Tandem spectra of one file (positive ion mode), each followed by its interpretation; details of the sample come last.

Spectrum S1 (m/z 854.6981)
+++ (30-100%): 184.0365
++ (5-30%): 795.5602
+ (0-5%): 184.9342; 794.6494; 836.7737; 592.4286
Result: Best ion formula, uncertain: C50H97NO7P+. A better scan would help confirm this. It comes off at 1445 s.
Fragment ions: m/z 184.0365 C4H11NO5P+

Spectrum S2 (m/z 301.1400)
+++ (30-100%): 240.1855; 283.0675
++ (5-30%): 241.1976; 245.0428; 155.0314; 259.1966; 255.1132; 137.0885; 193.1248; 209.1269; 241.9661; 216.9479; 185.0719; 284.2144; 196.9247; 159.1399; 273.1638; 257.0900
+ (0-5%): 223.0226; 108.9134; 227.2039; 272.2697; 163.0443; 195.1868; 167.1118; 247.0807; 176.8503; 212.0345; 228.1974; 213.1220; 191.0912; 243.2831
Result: The ion is C16H22NaO4+. This ion alone may not settle the call. It comes off at 1446 s.

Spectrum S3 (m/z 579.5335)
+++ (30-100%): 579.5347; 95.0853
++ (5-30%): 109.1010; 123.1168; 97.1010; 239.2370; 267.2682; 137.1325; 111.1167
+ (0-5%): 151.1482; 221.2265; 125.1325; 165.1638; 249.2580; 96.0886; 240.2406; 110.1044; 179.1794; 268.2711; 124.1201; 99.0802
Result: Best ion formula, uncertain: C37H71O4+. It comes off at 1446 s.
Fragment ions: m/z 579.5347 C37H71O4+ precursor | m/z 267.2682 C18H35O+ | m/z 249.2580 C18H33+ | m/z 239.2370 C16H31O+ | m/z 221.2265 C16H29+ | m/z 165.1638 C12H21+ | m/z 151.1482 C11H19+ | m/z 137.1325 C10H17+ | m/z 125.1325 C9H17+ | m/z 123.1168 C9H15+ | m/z 111.1167 C8H15+ | m/z 109.1010 C8H13+ | m/z 97.1010 C7H13+ | m/z 95.0853 C7H11+

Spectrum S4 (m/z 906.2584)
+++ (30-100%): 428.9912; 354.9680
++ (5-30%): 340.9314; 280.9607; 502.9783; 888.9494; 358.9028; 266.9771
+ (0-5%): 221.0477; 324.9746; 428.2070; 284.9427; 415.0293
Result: Reads as siloxane background ion. A better scan would help confirm this. It comes off at 1448 s.

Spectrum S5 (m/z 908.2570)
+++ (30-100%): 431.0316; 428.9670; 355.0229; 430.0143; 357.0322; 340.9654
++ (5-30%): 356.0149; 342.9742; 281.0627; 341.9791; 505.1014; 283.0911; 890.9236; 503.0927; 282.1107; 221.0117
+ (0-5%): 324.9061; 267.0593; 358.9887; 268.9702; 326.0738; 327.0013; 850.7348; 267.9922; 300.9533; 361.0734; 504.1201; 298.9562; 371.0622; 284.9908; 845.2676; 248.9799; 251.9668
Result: Reads as siloxane background ion. A better scan would help confirm this. It comes off at 1448 s.

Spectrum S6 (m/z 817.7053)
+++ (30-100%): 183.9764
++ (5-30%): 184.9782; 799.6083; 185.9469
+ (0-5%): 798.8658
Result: Best ion formula, uncertain: C47H96N2O6P+. What was isolated is the M+2 isotope of that ion. It comes off at 1451 s.

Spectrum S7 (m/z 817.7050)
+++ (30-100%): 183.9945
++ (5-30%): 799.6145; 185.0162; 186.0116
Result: Best ion formula, uncertain: C47H96N2O6P+. What was isolated is the M+2 isotope of that ion. It comes off at 1460 s.

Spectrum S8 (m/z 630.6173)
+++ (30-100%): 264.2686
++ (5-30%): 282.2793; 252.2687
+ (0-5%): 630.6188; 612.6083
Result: A weak lead: Cer 42:2;O2, C42H81NO3, [M+H-H2O]+. It comes off at 1464 s.
Fragment ions: m/z 630.6188 C42H80NO2+ precursor | m/z 282.2793 C18H36NO+ | m/z 264.2686 C18H34N+ | m/z 252.2687 C17H34N+

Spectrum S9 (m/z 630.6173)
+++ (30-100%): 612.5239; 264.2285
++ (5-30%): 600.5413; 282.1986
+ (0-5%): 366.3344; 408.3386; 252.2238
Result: Best ion formula, uncertain: C42H80NO2+. A better scan would help confirm this. Much of the strong signal is not assigned to this ion. It comes off at 1464 s.

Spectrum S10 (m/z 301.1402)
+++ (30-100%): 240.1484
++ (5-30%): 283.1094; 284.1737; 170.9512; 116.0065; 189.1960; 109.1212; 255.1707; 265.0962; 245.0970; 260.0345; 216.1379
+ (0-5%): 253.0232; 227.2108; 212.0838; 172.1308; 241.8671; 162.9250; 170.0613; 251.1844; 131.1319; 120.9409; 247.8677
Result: Best ion formula, uncertain: C16H22NaO4+. It comes off at 1468 s.
Fragment ions: m/z 240.1484 C15H21NaO+•
Ranked candidates for C16H22O4 [M+Na]+: MEHP, CCCCC(CC)COC(=O)c1ccccc1C(=O)O: 28% | Diisobutyl phthalate, CC(C)COC(=O)c1ccccc1C(=O)OCC(C)C: 5% | Dibutyl phthalate, CCCCOC(=O)c1ccccc1C(=O)OCCCC: 4% | Octyl hydrogen phthalate, CCCCCCCCOC(=O)c1ccccc1C(=O)O: 3% | not listed: 60%

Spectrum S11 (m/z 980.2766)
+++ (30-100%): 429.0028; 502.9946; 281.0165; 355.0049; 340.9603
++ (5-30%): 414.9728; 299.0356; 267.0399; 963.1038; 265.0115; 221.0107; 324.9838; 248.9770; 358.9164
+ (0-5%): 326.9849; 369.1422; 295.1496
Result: Ion C45H51NNaO22+, likely [M+Na]+ of C45H51NO22; structure open. A better scan would help confirm this. It comes off at 1472 s.
Fragment ions: m/z 502.9946 C17H11O18+ | m/z 355.0049 C15H8NaO9+ | m/z 340.9603 C6H6NaO15+ | m/z 281.0165 C11H7NO8+•

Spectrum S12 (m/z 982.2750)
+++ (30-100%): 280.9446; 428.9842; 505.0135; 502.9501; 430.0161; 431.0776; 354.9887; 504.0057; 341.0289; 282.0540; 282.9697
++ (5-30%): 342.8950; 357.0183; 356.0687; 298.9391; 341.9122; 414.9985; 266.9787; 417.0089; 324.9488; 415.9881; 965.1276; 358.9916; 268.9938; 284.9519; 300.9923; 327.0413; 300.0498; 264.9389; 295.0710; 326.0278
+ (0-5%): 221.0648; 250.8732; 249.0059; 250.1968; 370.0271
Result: Best ion formula, uncertain: C43H52NO25+. A better scan would help confirm this. It comes off at 1472 s.
Fragment ions: m/z 505.0135 C10H17O23+ | m/z 502.9501 C8H9NO24+• | m/z 431.0776 C24H15O8+ | m/z 430.0161 C19H10O12+• | m/z 414.9985 C11H11O17+ | m/z 356.0687 C22H12O5+• | m/z 341.0289 C17H9O8+ | m/z 327.0413 C6H15O15+ | m/z 300.0498 C15H10NO6+ | m/z 221.0648 C8H13O7+

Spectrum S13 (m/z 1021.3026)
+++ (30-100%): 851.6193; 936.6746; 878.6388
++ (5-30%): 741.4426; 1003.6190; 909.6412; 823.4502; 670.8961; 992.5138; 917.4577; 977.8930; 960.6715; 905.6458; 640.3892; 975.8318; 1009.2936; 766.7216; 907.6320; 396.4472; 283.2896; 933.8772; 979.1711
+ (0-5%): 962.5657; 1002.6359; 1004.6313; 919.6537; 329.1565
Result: Best ion formula, uncertain: C47H54N2NaO22+. This ion alone may not settle the call. Much of the strong signal is not assigned to this ion. It comes off at 1472 s.

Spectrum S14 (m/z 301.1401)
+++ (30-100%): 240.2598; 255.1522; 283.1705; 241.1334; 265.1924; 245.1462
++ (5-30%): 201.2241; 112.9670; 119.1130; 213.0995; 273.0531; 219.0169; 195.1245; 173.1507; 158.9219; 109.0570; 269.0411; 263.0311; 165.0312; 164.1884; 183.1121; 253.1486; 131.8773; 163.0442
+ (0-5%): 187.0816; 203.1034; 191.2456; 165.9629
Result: Best ion formula, uncertain: C16H22NaO4+. A better scan would help confirm this. It comes off at 1477 s.

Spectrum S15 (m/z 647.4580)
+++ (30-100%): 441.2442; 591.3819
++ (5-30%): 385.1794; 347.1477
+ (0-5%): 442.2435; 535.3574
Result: The ion is C42H64O3P+. A better scan would help confirm this. Much of the strong signal is not assigned to this ion. It comes off at 1478 s.

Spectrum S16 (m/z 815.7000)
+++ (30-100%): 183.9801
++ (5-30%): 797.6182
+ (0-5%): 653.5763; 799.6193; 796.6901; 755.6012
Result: Best ion formula, uncertain: C47H96N2O6P+. A better scan would help confirm this. It comes off at 1479 s.

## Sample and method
Organism: Homo sapiens
Acquired on: LTQ Velos ETD
Sample: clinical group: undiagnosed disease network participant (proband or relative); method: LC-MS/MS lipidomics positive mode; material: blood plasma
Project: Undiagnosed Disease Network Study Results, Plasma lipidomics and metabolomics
